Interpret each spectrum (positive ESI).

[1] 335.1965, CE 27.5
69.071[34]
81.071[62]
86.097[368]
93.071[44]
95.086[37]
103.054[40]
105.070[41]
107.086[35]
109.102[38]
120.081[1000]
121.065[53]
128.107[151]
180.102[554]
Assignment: Tentatively COC(=O)C(Cc1ccccc1)NC(=O)C(CC(C)C)NC(C)=O or a related isomer (C18H26N2O4, [M+H]+). Likely class: Carboxylic acids and derivatives. Confidence 0.60.
Assigned peaks: 81.071 = C6H9+ | 86.097 = C5H12N+ | 93.071 = C7H9+ | 103.054 = C8H7+ | 105.070 = C8H9+ | 120.081 = C8H10N+ | 121.065 = C8H9O+ | 128.107 = C7H14NO+ | 180.102 = C10H14NO2+
Structure candidates for C18H26N2O4 [M+H]+, most likely first: 0.60 COC(=O)C(Cc1ccccc1)NC(=O)C(CC(C)C)NC(C)=O | 0.40 not listed

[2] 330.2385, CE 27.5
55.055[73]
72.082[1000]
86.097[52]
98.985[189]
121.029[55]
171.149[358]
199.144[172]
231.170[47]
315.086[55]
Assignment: C16H32N3O4+; most likely C16H31N3O4 as [M+H]+. No structure assigned. Confidence 0.96.
Assigned peaks: 55.055 = C4H7+ | 72.082 = C4H10N+ | 86.097 = C5H12N+ | 121.029 = C7H5O2+ | 171.149 = C9H19N2O+ | 199.144 = C10H19N2O2+ | 231.170 = C11H23N2O3+ (C5H9NO lost)
Structure candidates for C16H31N3O4 [M+H]+, most likely first: 0.29 Val-Val-Leu, CC(C)CC(NC(=O)C(NC(=O)C(N)C(C)C)C(C)C)C(=O)O | 0.18 Val-Val-Ile, CCC(C)C(NC(=O)C(NC(=O)C(N)C(C)C)C(C)C)C(=O)O | 0.53 not listed

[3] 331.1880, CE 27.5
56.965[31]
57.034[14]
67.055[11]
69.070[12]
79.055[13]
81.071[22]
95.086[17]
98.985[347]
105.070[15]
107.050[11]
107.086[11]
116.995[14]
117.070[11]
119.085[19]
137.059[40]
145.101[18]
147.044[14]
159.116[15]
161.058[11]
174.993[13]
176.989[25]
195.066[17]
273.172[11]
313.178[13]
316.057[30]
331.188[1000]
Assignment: Tentative composition C18H28NaO4+. Confidence 0.83.
Assigned peaks: 57.034 = C3H5O+ | 81.071 = C6H9+ | 95.086 = C7H11+ | 105.070 = C8H9+ | 119.085 = C9H11+ | 137.059 = C8H9O2+ | 145.101 = C11H13+ | 147.044 = C9H7O2+ | 159.116 = C12H15+ | 195.066 = C10H11O4+ | 331.188 = C18H28NaO4+ precursor

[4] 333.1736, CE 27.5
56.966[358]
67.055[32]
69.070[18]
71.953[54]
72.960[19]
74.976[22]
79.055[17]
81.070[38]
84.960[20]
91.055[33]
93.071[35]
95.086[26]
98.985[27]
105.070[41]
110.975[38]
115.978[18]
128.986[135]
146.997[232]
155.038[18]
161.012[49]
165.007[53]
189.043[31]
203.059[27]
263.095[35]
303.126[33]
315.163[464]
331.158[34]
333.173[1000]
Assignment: Likely calcium adduct ion: CaC18H29O3+. Confidence 0.52.

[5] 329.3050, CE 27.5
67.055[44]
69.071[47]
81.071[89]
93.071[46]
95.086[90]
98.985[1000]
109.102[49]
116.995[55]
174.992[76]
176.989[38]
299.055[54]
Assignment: C20H41O3+; most likely C20H40O3 as [M+H]+. No structure assigned. Much of the strong signal is not assigned to this ion.

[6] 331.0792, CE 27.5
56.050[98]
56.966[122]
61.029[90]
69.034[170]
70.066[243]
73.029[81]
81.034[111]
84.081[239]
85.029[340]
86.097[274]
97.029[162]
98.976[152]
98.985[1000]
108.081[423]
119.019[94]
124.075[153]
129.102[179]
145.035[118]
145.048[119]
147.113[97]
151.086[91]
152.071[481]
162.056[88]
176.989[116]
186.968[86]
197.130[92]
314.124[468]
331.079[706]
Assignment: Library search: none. Formula: undetermined. Low-mass fragments fit 152.071 C8H10NO2+, 151.086 C8H11N2O+, 147.113 C6H15N2O2+, 129.102 C6H13N2O+, 124.075 C7H10NO+, 108.081 C7H10N+, 97.029 C5H5O2+, 85.029 C4H5O2+, 56.050 C3H6N+.

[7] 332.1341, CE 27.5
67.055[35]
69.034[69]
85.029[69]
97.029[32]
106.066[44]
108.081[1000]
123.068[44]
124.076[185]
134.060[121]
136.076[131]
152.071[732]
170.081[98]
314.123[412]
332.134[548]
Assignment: Tentatively Pyridoxine + O-Hex, Cc1ncc(COC2OC(CO)C(O)C(O)C2O)c(CO)c1O or a related isomer (C14H21NO8, [M+H]+). Likely class: Pyridines and derivatives. Confidence 0.68.
Assigned peaks: 69.034 = C4H5O+ | 85.029 = C4H5O2+ | 106.066 = C7H8N+ | 108.081 = C7H10N+ | 124.076 = C7H10NO+ | 134.060 = C8H8NO+ | 136.076 = C8H10NO+ | 152.071 = C8H10NO2+ | 170.081 = C8H12NO3+ | 314.123 = C14H20NO7+ (H2O lost) | 332.134 = C14H22NO8+ precursor
Structure candidates for C14H21NO8 [M+H]+, most likely first: 0.24 Pyridoxine + O-Hex, Cc1ncc(COC2OC(CO)C(O)C(O)C2O)c(CO)c1O | 0.06 Cc1ncc(COCC2OC(O)C(O)C(O)C2O)c(CO)c1O | 0.04 Cc1ncc(COC2(CO)OC(CO)C(O)C2O)c(CO)c1O | 0.66 not listed

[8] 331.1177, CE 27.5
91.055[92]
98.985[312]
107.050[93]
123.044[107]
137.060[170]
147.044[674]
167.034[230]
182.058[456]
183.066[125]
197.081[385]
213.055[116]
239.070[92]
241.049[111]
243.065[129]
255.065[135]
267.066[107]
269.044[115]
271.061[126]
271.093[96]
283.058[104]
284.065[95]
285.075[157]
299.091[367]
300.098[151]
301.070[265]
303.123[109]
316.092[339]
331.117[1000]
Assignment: Tentative composition C18H19O6+. Confidence 0.87.
Assigned peaks: 91.055 = C7H7+ | 107.050 = C7H7O+ | 123.044 = C7H7O2+ | 137.060 = C8H9O2+ | 147.044 = C9H7O2+ | 167.034 = C8H7O4+ | 182.058 = C9H10O4+• | 183.066 = C9H11O4+ | 197.081 = C10H13O4+ | 213.055 = C13H9O3+ | 239.070 = C15H11O3+ (C3H8O3 lost) | 241.049 = C14H9O4+ (C4H10O2 lost) | 243.065 = C14H11O4+ (C4H8O2 lost) | 255.065 = C15H11O4+ (C3H8O2 lost) | 267.066 = C16H11O4+ (C2H8O2 lost) | 269.044 = C15H9O5+ (C3H10O lost) | 285.075 = C16H13O5+ (C2H6O lost) | 299.091 = C17H15O5+ (CH4O lost) | 303.123 = C17H19O5+ (CO lost) | 331.117 = C18H19O6+ precursor

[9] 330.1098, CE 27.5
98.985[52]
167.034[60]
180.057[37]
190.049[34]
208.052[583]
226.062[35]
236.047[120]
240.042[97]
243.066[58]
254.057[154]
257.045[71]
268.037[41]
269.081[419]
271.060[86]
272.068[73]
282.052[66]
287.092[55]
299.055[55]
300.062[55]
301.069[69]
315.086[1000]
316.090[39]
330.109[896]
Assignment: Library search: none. Candidate ion formulas, none certain: C14H21NO6P+ 0.64. Assuming C14H21NO6P+: peaks explained: 282.052 C12H13NO5P+, 272.068 C11H15NO5P+, 268.037 C11H11NO5P+, 254.057 C11H13NO4P+, 240.042 C10H11NO4P+, 236.047 C11H11NO3P+, 98.985 H4O4P+.

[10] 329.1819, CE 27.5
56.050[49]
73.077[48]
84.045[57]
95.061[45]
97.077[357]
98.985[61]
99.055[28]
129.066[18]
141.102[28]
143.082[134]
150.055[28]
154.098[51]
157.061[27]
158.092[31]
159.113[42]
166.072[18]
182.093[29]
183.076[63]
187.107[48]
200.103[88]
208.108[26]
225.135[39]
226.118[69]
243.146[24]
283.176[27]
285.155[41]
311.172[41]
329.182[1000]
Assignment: C14H25N4O5+; most likely C14H24N4O5 as [M+H]+. No structure assigned. Confidence 0.82.
Assigned peaks: 56.050 = C3H6N+ | 73.077 = C3H9N2+ | 84.045 = C4H6NO+ | 95.061 = C5H7N2+ | 97.077 = C5H9N2+ | 99.055 = C4H7N2O+ | 129.066 = C5H9N2O2+ | 141.102 = C7H13N2O+ | 143.082 = C6H11N2O2+ | 150.055 = C8H8NO2+ | 154.098 = C7H12N3O+ | 157.061 = C6H9N2O3+ | 158.092 = C6H12N3O2+ | 159.113 = C7H15N2O2+ | 182.093 = C8H12N3O2+ | 183.076 = C8H11N2O3+ | 187.107 = C8H15N2O3+ | 200.103 = C8H14N3O3+ | 208.108 = C10H14N3O2+ | 225.135 = C10H17N4O2+ | 226.118 = C10H16N3O3+ | 243.146 = C10H19N4O3+ (C4H6O2 lost) | 283.176 = C13H23N4O3+ (CH2O2 lost) | 285.155 = C12H21N4O4+ (C2H4O lost) | 311.172 = C14H23N4O4+ (H2O lost) | 329.182 = C14H25N4O5+ precursor

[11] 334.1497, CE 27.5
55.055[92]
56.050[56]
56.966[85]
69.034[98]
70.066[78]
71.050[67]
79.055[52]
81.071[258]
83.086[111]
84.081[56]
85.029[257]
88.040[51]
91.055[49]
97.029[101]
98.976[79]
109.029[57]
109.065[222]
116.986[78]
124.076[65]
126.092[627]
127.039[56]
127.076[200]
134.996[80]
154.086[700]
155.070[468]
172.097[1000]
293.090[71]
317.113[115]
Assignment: C14H24NO8+; most likely C14H23NO8 as [M+H]+. No structure assigned. Confidence 0.74.
Assigned peaks: 55.055 = C4H7+ | 56.050 = C3H6N+ | 69.034 = C4H5O+ | 70.066 = C4H8N+ | 71.050 = C4H7O+ | 79.055 = C6H7+ | 81.071 = C6H9+ | 83.086 = C6H11+ | 84.081 = C5H10N+ | 85.029 = C4H5O2+ | 88.040 = C3H6NO2+ | 91.055 = C7H7+ | 97.029 = C5H5O2+ | 109.029 = C6H5O2+ | 109.065 = C7H9O+ | 124.076 = C7H10NO+ | 126.092 = C7H12NO+ | 127.039 = C6H7O3+ | 127.076 = C7H11O2+ | 154.086 = C8H12NO2+ | 155.070 = C8H11O3+ | 172.097 = C8H14NO3+

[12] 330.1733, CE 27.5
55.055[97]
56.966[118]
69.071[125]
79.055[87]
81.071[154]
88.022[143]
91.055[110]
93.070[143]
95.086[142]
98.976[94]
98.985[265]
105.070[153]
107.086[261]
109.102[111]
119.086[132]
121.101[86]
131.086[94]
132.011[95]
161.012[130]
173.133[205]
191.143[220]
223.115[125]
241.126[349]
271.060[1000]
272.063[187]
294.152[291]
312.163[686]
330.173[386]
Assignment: Tentative composition C16H28NO4S+. Confidence 0.75.
Assigned peaks: 55.055 = C4H7+ | 69.071 = C5H9+ | 79.055 = C6H7+ | 81.071 = C6H9+ | 88.022 = C3H6NS+ | 91.055 = C7H7+ | 93.070 = C7H9+ | 95.086 = C7H11+ | 105.070 = C8H9+ | 107.086 = C8H11+ | 109.102 = C8H13+ | 119.086 = C9H11+ | 121.101 = C9H13+ | 131.086 = C10H11+ | 132.011 = C4H6NO2S+ | 173.133 = C13H17+ | 191.143 = C13H19O+ | 223.115 = C13H19OS+ | 241.126 = C13H21O2S+ (C3H7NO2 lost) | 294.152 = C16H24NO2S+ (2 H2O lost) | 312.163 = C16H26NO3S+ (H2O lost) | 330.173 = C16H28NO4S+ precursor

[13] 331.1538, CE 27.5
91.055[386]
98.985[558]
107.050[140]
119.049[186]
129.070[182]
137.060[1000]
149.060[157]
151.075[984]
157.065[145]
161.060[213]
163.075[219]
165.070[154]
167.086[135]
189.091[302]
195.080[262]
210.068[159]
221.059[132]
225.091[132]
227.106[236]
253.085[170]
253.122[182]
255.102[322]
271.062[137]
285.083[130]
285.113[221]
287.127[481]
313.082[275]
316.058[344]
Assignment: C19H23O5+; most likely C19H22O5 as [M+H]+. No structure assigned. Confidence 0.85.
Assigned peaks: 91.055 = C7H7+ | 107.050 = C7H7O+ | 119.049 = C8H7O+ | 129.070 = C10H9+ | 137.060 = C8H9O2+ | 149.060 = C9H9O2+ | 151.075 = C9H11O2+ | 157.065 = C11H9O+ | 161.060 = C10H9O2+ | 163.075 = C10H11O2+ | 165.070 = C13H9+ | 167.086 = C13H11+ | 189.091 = C12H13O2+ | 195.080 = C14H11O+ | 210.068 = C14H10O2+• | 225.091 = C15H13O2+ | 227.106 = C15H15O2+ | 253.085 = C16H13O3+ (C3H10O2 lost) | 253.122 = C17H17O2+ (C2H6O3 lost) | 255.102 = C16H15O3+ (C3H8O2 lost) | 285.113 = C17H17O4+ (C2H6O lost) | 287.127 = C17H19O4+ (C2H4O lost)

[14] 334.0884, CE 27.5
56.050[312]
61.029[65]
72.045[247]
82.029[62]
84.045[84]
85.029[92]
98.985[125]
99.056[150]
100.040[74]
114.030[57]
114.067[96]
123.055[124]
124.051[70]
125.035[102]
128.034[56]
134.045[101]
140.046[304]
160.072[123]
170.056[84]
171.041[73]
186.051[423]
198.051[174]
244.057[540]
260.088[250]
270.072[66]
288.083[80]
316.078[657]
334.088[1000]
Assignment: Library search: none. Candidate ion formulas, none certain: C11H16N3O9+ 0.89. Top candidate: [M+H]+ of C11H15N3O9. Assuming C11H16N3O9+: main product ions: 316.078 C11H14N3O8+, 288.083 C10H14N3O7+, 270.072 C10H12N3O6+, 260.088 C9H14N3O6+, 244.057 C8H10N3O6+, 198.051 C7H8N3O4+, 186.051 C6H8N3O4+, 171.041 C6H7N2O4+, 170.056 C6H8N3O3+, 160.072 C5H10N3O3+, 140.046 C5H6N3O2+, 134.045 C4H8NO4+, 128.034 C5H6NO3+, 125.035 C5H5N2O2+, 124.051 C5H6N3O+, 123.055 C6H7N2O+, 114.067 C4H8N3O+, 114.030 C3H4N3O2+, 100.040 C4H6NO2+, 99.056 C4H7N2O+, 85.029 C4H5O2+, 84.045 C4H6NO+, 82.029 C4H4NO+, 72.045 C3H6NO+, 61.029 C2H5O2+, 56.050 C3H6N+. Mass differences fit H2O to 316.078, CH2O2 to 288.083, CH2O2 + H2O to 270.072, C2H2O3 to 260.088.

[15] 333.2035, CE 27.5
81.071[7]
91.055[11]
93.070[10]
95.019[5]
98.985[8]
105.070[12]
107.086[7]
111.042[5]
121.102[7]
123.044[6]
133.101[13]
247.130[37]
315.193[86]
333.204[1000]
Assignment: Tentative composition C18H30NaO4+. Confidence 0.64.
Assigned peaks: 81.071 = C6H9+ | 91.055 = C7H7+ | 93.070 = C7H9+ | 105.070 = C8H9+ | 107.086 = C8H11+ | 111.042 = C4H8NaO2+ | 121.102 = C9H13+ | 123.044 = C7H7O2+ | 133.101 = C10H13+ | 247.130 = C13H20NaO3+ (C5H10O lost) | 315.193 = C18H28NaO3+ (H2O lost) | 333.204 = C18H30NaO4+ precursor

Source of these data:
Species named by the depositors: Wisteria sinensis
Instrument: Q Exactive
Study: Reference metabolome of Wisteria sinensis, several tissues, redundant spectra removed
